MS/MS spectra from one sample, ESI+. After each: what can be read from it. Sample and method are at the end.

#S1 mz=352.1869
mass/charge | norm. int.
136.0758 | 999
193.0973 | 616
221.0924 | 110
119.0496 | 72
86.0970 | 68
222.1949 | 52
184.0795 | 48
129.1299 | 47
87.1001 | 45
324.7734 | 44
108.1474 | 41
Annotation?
Ion formula probably C17H26N3O5+. This spectrum alone may not be enough to confirm it. Estimated probability 0.66. tR 2.9 min.
Fragment ions: 221.0924 C11H13N2O3+; 193.0973 C10H13N2O2+; 136.0758 C8H10NO+; 119.0496 C8H7O+; 86.0970 C5H12N+
Structure candidates for C17H25N3O5 [M+H]+, most likely first: Ser-Phe-Val, CC(C)C(NC(=O)C(Cc1ccccc1)NC(=O)C(N)CO)C(=O)O (0.12); something else (0.88)

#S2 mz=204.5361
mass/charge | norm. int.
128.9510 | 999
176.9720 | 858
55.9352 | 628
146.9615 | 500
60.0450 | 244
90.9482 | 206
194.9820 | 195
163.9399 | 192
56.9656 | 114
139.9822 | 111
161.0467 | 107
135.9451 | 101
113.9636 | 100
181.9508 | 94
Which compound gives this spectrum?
Likely inorganic or metal-containing ion. Estimated probability 0.65. tR 4.3 min.

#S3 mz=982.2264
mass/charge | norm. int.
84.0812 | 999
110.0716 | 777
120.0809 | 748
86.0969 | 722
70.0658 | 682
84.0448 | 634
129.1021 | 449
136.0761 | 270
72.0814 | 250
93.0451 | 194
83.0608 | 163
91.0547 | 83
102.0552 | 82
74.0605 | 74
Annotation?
Low-mass fragments fit 136.0761 C8H10NO+, 120.0809 C8H10N+, 110.0716 C5H8N3+, 102.0552 C4H8NO2+, 93.0451 C5H5N2+, 91.0547 C7H7+, 86.0969 C5H12N+, 84.0812 C5H10N+, 84.0448 C4H6NO+, 83.0608 C4H7N2+, 74.0605 C3H8NO+, 72.0814 C4H10N+, 70.0658 C4H8N+. Formula: undetermined. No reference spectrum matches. tR 4.5 min.

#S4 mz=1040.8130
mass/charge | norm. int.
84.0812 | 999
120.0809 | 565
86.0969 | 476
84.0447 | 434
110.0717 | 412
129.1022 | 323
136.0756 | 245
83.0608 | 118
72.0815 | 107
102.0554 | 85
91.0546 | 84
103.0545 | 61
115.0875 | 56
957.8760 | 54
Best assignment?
Low-mass fragments fit 120.0809 C8H10N+, 115.0875 C5H11N2O+, 103.0545 C8H7+, 102.0554 C4H8NO2+, 91.0546 C7H7+, 86.0969 C5H12N+, 84.0812 C5H10N+, 84.0447 C4H6NO+, 83.0608 C4H7N2+, 72.0815 C4H10N+. Formula: undetermined. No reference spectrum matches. tR 5.0 min.

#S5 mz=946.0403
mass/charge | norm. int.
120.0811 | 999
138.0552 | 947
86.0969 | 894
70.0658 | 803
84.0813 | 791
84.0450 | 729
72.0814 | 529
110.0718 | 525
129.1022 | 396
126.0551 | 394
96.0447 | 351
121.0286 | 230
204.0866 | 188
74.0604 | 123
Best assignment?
Low-mass fragments fit 120.0811 C8H10N+, 96.0447 C5H6NO+, 86.0969 C5H12N+, 84.0813 C5H10N+, 84.0450 C4H6NO+, 74.0604 C3H8NO+, 72.0814 C4H10N+, 70.0658 C4H8N+. Formula: undetermined. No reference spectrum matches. tR 5.2 min.

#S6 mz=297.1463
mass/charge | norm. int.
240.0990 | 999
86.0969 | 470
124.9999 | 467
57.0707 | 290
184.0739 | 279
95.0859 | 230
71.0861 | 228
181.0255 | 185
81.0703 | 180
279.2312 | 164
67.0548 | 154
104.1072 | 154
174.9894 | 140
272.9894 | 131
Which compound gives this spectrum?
Low-mass fragments fit 104.1072 C5H14NO+, 95.0859 C7H11+, 86.0969 C5H12N+, 81.0703 C6H9+, 71.0861 C5H11+, 67.0548 C5H7+, 57.0707 C4H9+. Formula: undetermined. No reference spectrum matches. tR 6.4 min.

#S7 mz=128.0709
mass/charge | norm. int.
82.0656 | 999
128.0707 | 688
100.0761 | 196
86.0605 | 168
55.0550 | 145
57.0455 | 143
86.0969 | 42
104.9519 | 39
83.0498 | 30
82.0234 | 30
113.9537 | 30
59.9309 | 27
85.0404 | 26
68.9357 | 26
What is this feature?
Ion formula probably C6H10NO2+. Estimated probability 0.85. tR 7.5 min.
Fragment ions: 128.0707 precursor; 100.0761 C5H10NO+; 86.0605 C4H8NO+; 82.0656 C5H8N+; 55.0550 C4H7+

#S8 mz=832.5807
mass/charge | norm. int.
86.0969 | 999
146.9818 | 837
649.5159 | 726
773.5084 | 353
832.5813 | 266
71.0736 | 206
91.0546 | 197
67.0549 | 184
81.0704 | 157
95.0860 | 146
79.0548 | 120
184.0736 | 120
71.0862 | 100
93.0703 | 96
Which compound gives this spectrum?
Likely formula C46H84NO8P ([M+Na]+, ion C46H84NNaO8P+). Class: Glycerophospholipids. Estimated probability 0.84. tR 12.1 min.
Fragment ions: 832.5813 precursor; 773.5084 C43H75NaO8P+; 146.9818 C2H5NaO4P+; 95.0860 C7H11+; 93.0703 C7H9+; 91.0546 C7H7+; 86.0969 C5H12N+; 81.0704 C6H9+; 79.0548 C6H7+; 71.0862 C5H11+; 67.0549 C5H7+

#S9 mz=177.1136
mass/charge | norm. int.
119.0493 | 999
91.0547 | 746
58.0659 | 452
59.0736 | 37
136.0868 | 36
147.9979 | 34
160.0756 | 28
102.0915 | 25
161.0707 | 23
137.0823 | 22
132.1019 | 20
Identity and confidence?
Composition C9H13N4+; not identified further. This ion alone may not settle the call. Estimated probability 0.93. tR 12.1 min.
Fragment ions: 91.0547 C7H7+; 58.0659 C3H8N+

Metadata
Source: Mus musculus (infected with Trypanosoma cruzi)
Instrument: Q Exactive
This injection: material: blood plasma; method: polar C18, positive mode, Q Exactive; treatment: benznidazole; extract: methanol (100%); health: acute Chagas disease; latitude and longitude as deposited: 35.19 N, 97.44 W
Study: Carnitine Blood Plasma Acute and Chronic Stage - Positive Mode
